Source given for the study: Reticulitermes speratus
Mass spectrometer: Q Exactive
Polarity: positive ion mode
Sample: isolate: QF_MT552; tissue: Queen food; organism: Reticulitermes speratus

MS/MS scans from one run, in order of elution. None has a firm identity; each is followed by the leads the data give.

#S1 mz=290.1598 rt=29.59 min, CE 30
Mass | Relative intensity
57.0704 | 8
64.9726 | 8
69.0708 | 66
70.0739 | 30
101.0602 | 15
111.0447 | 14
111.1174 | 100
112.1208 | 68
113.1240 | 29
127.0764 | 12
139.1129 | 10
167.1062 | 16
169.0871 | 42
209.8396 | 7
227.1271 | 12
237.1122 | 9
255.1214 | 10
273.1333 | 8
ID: Tentative composition C13H24NO6+. (p = 0.64).
Fragment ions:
57.0704 = C4H9+
69.0708 = C5H9+
101.0602 = C5H9O2+
111.0447 = C6H7O2+
111.1174 = C8H15+
127.0764 = C7H11O2+
139.1129 = C9H15O+
167.1062 = C10H15O2+
169.0871 = C9H13O3+
237.1122 = C13H17O4+ (loss of 2 H2O + NH3)
273.1333 = C13H21O6+ (loss of NH3)

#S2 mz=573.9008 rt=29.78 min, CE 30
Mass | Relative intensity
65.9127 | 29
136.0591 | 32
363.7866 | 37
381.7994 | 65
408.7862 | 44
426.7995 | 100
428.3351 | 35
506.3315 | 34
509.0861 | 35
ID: Reads as inorganic or metal-containing ion. (p = 0.65)

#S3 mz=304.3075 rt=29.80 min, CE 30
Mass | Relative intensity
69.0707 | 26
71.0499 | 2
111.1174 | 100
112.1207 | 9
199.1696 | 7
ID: No annotation. The spectrum may be mixed.

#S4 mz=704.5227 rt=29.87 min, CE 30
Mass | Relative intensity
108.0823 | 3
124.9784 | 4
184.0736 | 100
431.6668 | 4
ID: C38H75NO8P+; most likely C38H74NO8P as [M+H]+. No structure assigned. Likely class: Glycerophospholipids. (p = 0.87).
Fragment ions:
184.0736 = C5H15NO4P+

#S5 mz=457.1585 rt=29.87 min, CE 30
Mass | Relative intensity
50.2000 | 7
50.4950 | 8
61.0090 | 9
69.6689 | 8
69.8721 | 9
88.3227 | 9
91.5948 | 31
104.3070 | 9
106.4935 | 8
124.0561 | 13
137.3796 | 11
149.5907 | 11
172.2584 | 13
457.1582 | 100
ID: Composition C21H26N2NaO8+; not identified further. This ion alone may not settle the call.

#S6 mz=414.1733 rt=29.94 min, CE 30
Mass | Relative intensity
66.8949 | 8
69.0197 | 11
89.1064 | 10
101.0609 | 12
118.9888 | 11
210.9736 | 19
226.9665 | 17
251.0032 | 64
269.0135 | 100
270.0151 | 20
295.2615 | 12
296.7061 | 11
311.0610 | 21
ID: Reads as iron adduct ion (FeC16H38O6S+). This scan alone may not settle the call. (p = 0.76)

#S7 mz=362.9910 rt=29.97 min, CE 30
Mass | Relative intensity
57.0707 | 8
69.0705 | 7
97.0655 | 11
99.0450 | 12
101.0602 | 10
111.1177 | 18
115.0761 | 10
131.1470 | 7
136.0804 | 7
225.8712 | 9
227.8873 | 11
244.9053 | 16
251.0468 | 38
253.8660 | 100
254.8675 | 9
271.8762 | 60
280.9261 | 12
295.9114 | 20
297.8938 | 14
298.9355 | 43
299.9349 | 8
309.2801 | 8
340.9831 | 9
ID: Reads as inorganic or metal-containing ion. (p = 0.80)

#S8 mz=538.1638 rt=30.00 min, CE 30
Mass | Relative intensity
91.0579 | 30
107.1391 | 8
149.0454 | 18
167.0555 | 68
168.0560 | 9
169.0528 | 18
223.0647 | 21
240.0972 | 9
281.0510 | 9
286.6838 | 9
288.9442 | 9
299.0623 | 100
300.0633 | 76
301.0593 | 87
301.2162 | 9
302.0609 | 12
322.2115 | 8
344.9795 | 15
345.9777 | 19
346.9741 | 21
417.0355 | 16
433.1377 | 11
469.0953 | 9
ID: Reads as siloxane background ion. (p = 0.95)

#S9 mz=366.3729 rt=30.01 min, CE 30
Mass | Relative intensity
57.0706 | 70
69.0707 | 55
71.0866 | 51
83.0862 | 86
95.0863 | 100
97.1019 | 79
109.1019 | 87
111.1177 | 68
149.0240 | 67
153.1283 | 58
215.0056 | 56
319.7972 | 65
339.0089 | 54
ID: Tentative composition C24H48NO+. (p = 0.82).
Fragment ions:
57.0706 = C4H9+
69.0707 = C5H9+
71.0866 = C5H11+
83.0862 = C6H11+
95.0863 = C7H11+
97.1019 = C7H13+
109.1019 = C8H13+
111.1177 = C8H15+
153.1283 = C10H17O+

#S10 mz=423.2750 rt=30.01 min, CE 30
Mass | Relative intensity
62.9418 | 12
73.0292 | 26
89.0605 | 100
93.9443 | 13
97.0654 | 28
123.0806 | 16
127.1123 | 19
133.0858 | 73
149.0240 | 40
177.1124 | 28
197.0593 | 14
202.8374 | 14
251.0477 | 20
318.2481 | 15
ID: Unknown.

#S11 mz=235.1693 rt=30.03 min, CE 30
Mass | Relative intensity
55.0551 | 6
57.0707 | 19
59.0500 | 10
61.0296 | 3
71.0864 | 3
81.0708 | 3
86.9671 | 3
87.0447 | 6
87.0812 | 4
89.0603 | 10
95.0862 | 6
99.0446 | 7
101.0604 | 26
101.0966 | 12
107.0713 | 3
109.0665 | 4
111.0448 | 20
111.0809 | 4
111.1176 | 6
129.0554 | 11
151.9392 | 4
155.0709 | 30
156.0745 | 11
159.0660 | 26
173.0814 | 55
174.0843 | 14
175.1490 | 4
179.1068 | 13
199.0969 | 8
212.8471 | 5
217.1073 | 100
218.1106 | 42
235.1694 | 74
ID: Tentative composition C15H23O2+. This spectrum alone may not be enough to confirm it. Some main peaks are unassigned, so the spectrum may be mixed.

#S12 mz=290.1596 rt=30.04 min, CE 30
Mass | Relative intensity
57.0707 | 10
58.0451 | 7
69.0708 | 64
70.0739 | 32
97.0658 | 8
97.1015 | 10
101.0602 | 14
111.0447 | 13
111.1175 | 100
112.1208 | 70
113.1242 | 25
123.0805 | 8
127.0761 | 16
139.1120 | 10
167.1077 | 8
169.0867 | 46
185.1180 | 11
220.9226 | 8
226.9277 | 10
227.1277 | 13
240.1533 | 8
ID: Tentative composition C13H24NO6+. (p = 0.64).
Fragment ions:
57.0707 = C4H9+
69.0708 = C5H9+
97.0658 = C6H9O+
97.1015 = C7H13+
101.0602 = C5H9O2+
111.0447 = C6H7O2+
111.1175 = C8H15+
123.0805 = C8H11O+
127.0761 = C7H11O2+
139.1120 = C9H15O+
167.1077 = C10H15O2+
169.0867 = C9H13O3+
185.1180 = C10H17O3+
227.1277 = C12H19O4+ (loss of CH5NO2)

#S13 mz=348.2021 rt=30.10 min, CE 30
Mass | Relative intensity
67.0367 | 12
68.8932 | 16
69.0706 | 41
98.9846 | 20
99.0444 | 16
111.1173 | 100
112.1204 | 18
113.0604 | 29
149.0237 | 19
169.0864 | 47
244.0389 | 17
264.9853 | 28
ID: Unknown.

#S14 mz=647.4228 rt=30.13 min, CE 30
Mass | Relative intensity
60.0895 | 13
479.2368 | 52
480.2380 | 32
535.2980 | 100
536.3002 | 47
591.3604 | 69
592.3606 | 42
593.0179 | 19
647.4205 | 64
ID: Neutral losses: C4H8 to 591.3604. Ranked ion formulas (unconfirmed): C41H60O4P+, score 0.29.

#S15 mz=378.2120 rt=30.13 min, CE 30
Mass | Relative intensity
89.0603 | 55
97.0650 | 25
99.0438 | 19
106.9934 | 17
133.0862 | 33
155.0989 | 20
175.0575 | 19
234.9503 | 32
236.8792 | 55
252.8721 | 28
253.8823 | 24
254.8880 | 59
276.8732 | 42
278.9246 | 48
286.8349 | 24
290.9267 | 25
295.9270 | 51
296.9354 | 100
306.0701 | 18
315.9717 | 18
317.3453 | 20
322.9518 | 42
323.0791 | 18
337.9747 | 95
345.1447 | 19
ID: Unknown.

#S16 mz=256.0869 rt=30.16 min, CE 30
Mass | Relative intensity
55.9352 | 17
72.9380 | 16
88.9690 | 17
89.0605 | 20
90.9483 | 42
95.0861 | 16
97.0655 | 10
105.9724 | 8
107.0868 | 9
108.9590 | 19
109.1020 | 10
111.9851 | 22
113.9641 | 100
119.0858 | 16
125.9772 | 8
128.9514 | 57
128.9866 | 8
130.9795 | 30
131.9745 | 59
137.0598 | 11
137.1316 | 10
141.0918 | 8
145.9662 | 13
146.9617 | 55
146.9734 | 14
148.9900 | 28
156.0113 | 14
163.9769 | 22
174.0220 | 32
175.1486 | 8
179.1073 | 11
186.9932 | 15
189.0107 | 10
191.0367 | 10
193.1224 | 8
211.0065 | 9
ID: Reads as iron adduct ion (FeC10H20N2O2+). (p = 0.95)
